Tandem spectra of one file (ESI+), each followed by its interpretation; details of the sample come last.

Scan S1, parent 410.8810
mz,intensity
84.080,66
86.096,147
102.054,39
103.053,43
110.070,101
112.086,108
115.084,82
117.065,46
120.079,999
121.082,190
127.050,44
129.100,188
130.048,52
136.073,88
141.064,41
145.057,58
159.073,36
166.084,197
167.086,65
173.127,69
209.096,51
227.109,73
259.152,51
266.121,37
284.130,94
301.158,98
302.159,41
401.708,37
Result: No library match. Formula: undetermined. Fragments with one fitting formula: 115.084 C5H11N2O+, 86.096 C5H12N+, 84.080 C5H10N+. RT 177 s.

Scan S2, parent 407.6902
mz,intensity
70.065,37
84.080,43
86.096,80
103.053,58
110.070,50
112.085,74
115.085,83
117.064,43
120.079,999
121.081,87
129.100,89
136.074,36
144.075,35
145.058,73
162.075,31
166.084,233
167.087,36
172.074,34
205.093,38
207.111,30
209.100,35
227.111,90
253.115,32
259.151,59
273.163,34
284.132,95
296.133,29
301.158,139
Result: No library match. Formula: undetermined. Fragments with one fitting formula: 115.085 C5H11N2O+, 86.096 C5H12N+. RT 177 s.

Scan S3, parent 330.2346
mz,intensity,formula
72.081,649,C4H10N+
84.080,41,C5H10N+
86.097,64,C5H12N+
110.070,32,
120.080,70,
129.100,62,
132.100,84,C6H14NO2+
136.073,48,C8H10NO+
143.153,20,
171.147,999,C9H19N2O+
172.151,72,
183.149,23,
199.141,128,C10H19N2O2+
231.167,209,C11H23N2O3+ loss of C5H9NO
232.169,32,
Result: C16H32N3O4+; most likely C16H31N3O4 as [M+H]+. No structure assigned. RT 174 s.
Ranked candidates for C16H31N3O4 [M+H]+: Val-Val-Leu, CC(C)CC(NC(=O)C(NC(=O)C(N)C(C)C)C(C)C)C(=O)O 29%; Val-Val-Ile, CCC(C)C(NC(=O)C(NC(=O)C(N)C(C)C)C(C)C)C(=O)O 18%; none of these 53%

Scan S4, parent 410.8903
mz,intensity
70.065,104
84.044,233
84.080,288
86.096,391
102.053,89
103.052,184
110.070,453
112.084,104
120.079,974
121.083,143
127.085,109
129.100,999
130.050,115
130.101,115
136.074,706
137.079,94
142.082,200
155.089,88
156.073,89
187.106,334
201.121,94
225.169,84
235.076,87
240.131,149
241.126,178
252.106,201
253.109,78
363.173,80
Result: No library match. Formula: undetermined. Fragments with one fitting formula: 102.053 C4H8NO2+, 86.096 C5H12N+, 84.080 C5H10N+, 70.065 C4H8N+. Often a marker: 86.096 (leucine or isoleucine immonium), 84.080 (lysine or pipecolate immonium); isomers are possible. RT 171 s.

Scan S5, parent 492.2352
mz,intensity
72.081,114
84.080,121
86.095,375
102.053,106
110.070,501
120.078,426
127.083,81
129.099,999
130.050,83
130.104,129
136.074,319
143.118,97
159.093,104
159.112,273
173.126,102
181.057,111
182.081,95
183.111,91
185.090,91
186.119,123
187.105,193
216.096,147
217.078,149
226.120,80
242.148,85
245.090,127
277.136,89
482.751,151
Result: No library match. Formula: undetermined. Fragments with one fitting formula: 102.053 C4H8NO2+, 86.095 C5H12N+, 84.080 C5H10N+, 72.081 C4H10N+. Often a marker: 86.095 (leucine or isoleucine immonium); isomers are possible. RT 180 s.

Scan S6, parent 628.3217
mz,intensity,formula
70.065,34,
86.096,40,C5H12N+
127.085,26,
155.079,135,
183.110,56,
200.136,92,
205.079,64,
211.104,67,
228.131,519,
229.134,60,
282.178,26,
284.119,26,
302.130,999,
303.134,154,
304.135,21,
327.199,56,
401.197,80,
628.323,23,precursor
Result: C27H46N7O10+; most likely C27H45N7O10 as [M+H]+. No structure assigned. This scan alone may not settle the call. RT 174 s.

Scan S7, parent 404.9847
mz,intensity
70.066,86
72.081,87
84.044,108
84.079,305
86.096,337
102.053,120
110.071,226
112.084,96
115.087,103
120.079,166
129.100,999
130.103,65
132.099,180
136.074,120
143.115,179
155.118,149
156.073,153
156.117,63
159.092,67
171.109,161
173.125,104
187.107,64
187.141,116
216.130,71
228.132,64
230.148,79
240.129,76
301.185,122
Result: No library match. Formula: undetermined. Fragments with one fitting formula: 115.087 C5H11N2O+, 102.053 C4H8NO2+, 86.096 C5H12N+, 84.079 C5H10N+, 72.081 C4H10N+, 70.066 C4H8N+. Often a marker: 86.096 (leucine or isoleucine immonium), 84.079 (lysine or pipecolate immonium); isomers are possible. RT 169 s.

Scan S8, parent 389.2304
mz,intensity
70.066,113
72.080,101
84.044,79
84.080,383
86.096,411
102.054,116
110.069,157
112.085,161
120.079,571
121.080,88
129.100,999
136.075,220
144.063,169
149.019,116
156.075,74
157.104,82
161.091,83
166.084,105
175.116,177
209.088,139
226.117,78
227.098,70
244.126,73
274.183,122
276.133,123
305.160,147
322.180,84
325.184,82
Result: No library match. Formula: undetermined. Fragments with one fitting formula: 102.054 C4H8NO2+, 86.096 C5H12N+, 84.080 C5H10N+, 72.080 C4H10N+, 70.066 C4H8N+. Often a marker: 86.096 (leucine or isoleucine immonium), 84.080 (lysine or pipecolate immonium); isomers are possible. RT 169 s.

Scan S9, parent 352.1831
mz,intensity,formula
72.080,55,C4H10N+
84.081,157,C5H10N+
86.096,88,C5H12N+
91.051,66,C2H7N2O2+
103.052,75,C8H7+
110.070,500,C5H8N3+
111.074,53,
112.085,57,C5H10N3+
119.049,48,C8H7O+
120.079,999,
121.081,79,
129.101,556,
130.064,58,C9H8N+
130.101,68,
132.080,41,C9H10N+
132.098,52,
136.074,587,C8H10NO+
137.075,52,
159.089,91,
159.111,110,C7H15N2O2+
166.084,174,C9H12NO2+
167.086,42,
186.122,107,C8H16N3O2+
212.118,71,
240.129,41,
253.115,70,C12H17N2O4+ loss of C5H9NO
257.136,117,C13H21O5+ loss of C4H5N3
285.132,94,
Result: [M+H]+ of C17H25N3O5; a weak lead is Tyr-Leu-Gly, CC(C)CC(NC(=O)C(N)Cc1ccc(O)cc1)C(=O)NCC(=O)O or something close to it. This scan alone may not settle the call. RT 171 s.
Ranked candidates for C17H25N3O5 [M+H]+: Tyr-Leu-Gly, CC(C)CC(NC(=O)C(N)Cc1ccc(O)cc1)C(=O)NCC(=O)O 14%; Tyr-Ile-Gly, CCC(C)C(NC(=O)C(N)Cc1ccc(O)cc1)C(=O)NCC(=O)O 4%; none of these 82%

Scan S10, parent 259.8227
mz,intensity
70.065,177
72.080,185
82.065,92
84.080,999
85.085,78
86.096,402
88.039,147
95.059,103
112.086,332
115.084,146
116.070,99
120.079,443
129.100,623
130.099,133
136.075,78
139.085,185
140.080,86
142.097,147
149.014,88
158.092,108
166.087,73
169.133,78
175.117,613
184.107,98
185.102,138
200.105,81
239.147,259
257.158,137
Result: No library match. Formula: undetermined. RT 169 s.

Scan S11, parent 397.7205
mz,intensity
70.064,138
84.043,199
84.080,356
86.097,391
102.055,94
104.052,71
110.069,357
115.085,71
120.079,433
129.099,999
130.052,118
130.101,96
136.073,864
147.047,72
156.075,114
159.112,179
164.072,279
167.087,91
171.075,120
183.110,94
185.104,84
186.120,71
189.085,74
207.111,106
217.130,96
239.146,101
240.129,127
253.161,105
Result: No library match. Formula: undetermined. Fragments with one fitting formula: 115.085 C5H11N2O+, 102.055 C4H8NO2+, 86.097 C5H12N+, 84.080 C5H10N+, 70.064 C4H8N+. Often a marker: 86.097 (leucine or isoleucine immonium), 84.080 (lysine or pipecolate immonium); isomers are possible. RT 178 s.

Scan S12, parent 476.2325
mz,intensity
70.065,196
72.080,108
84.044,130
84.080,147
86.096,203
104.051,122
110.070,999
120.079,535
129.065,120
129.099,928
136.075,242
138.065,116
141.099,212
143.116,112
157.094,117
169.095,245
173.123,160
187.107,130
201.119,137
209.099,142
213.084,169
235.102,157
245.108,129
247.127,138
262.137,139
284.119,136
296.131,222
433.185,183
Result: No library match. Formula: undetermined. Fragments with one fitting formula: 86.096 C5H12N+, 84.080 C5H10N+, 72.080 C4H10N+, 70.065 C4H8N+. Often a marker: 86.096 (leucine or isoleucine immonium), 70.065 (proline immonium); isomers are possible. RT 179 s.

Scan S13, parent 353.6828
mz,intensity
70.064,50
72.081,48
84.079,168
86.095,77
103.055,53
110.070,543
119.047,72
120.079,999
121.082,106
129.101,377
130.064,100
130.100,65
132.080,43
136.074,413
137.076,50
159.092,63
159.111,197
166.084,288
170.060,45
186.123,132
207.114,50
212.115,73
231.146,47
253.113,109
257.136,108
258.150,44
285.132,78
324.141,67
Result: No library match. Formula: undetermined. Fragments with one fitting formula: 86.095 C5H12N+, 84.079 C5H10N+, 70.064 C4H8N+. Often a marker: 84.079 (lysine or pipecolate immonium); isomers are possible. RT 171 s.

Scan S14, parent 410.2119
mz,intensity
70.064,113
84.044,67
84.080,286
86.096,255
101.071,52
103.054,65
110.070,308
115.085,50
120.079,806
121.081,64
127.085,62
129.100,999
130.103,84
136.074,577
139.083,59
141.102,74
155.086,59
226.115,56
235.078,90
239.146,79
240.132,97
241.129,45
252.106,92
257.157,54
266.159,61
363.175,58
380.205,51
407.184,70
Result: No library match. Ranked ion formulas (unconfirmed): C16H32N3O9+, score 0.17. Fragments with one fitting formula: 115.085 C5H11N2O+, 101.071 C4H9N2O+, 86.096 C5H12N+, 84.080 C5H10N+, 70.064 C4H8N+. Often a marker: 86.096 (leucine or isoleucine immonium), 84.080 (lysine or pipecolate immonium); isomers are possible. RT 172 s.

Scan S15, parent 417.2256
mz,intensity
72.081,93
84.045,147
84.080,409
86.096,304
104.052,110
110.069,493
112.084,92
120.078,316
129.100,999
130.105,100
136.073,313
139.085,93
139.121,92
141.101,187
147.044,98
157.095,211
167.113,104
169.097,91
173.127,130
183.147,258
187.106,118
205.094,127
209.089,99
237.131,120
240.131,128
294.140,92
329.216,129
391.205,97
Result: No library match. Formula: undetermined. Fragments with one fitting formula: 86.096 C5H12N+, 84.080 C5H10N+, 84.045 C4H6NO+, 72.081 C4H10N+. Often a marker: 86.096 (leucine or isoleucine immonium), 84.080 (lysine or pipecolate immonium); isomers are possible. RT 174 s.

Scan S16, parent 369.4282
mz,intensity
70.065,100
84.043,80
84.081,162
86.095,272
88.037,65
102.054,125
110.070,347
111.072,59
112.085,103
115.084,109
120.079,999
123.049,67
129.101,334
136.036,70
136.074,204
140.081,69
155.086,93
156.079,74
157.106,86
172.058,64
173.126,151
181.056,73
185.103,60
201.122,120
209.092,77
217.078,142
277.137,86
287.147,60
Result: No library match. Formula: undetermined. Fragments with one fitting formula: 115.084 C5H11N2O+, 102.054 C4H8NO2+, 86.095 C5H12N+, 84.081 C5H10N+, 70.065 C4H8N+. Often a marker: 86.095 (leucine or isoleucine immonium), 84.081 (lysine or pipecolate immonium); isomers are possible. RT 179 s.

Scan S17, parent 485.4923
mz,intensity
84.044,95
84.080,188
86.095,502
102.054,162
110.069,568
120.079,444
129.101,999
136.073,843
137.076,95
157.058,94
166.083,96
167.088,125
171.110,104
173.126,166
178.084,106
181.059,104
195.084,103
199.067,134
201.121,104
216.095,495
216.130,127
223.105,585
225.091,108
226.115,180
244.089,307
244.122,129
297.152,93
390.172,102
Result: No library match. Formula: undetermined. Fragments with one fitting formula: 102.054 C4H8NO2+, 86.095 C5H12N+, 84.080 C5H10N+. Often a marker: 86.095 (leucine or isoleucine immonium), 84.080 (lysine or pipecolate immonium); isomers are possible. RT 180 s.

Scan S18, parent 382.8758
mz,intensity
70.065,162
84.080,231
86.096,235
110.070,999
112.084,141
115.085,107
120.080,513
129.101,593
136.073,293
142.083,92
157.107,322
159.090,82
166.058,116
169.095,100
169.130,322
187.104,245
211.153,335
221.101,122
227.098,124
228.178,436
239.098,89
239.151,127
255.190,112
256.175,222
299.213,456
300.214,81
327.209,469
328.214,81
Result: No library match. Formula: undetermined. Fragments with one fitting formula: 115.085 C5H11N2O+, 86.096 C5H12N+, 84.080 C5H10N+, 70.065 C4H8N+. Often a marker: 86.096 (leucine or isoleucine immonium), 84.080 (lysine or pipecolate immonium), 70.065 (proline immonium); isomers are possible. RT 176 s.

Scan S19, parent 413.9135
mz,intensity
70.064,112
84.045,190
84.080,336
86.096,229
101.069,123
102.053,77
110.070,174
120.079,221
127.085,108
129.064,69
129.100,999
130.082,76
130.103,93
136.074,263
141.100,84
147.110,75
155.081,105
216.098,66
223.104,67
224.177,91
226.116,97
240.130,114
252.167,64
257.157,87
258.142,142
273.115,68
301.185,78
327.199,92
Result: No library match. Formula: undetermined. Fragments with one fitting formula: 147.110 C6H15N2O2+, 102.053 C4H8NO2+, 101.069 C4H9N2O+, 86.096 C5H12N+, 84.080 C5H10N+, 84.045 C4H6NO+, 70.064 C4H8N+. Often a marker: 86.096 (leucine or isoleucine immonium), 84.080 (lysine or pipecolate immonium), 84.045 (glutamate or glutamine fragment); isomers are possible. RT 173 s.

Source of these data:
Organism: Mus musculus
Acquired on: impact
Study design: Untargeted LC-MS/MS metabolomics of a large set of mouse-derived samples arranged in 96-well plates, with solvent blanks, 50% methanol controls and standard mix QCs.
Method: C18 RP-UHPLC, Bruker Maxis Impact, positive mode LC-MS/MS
Keywords: GNPS, Metabolomics, mus musculus
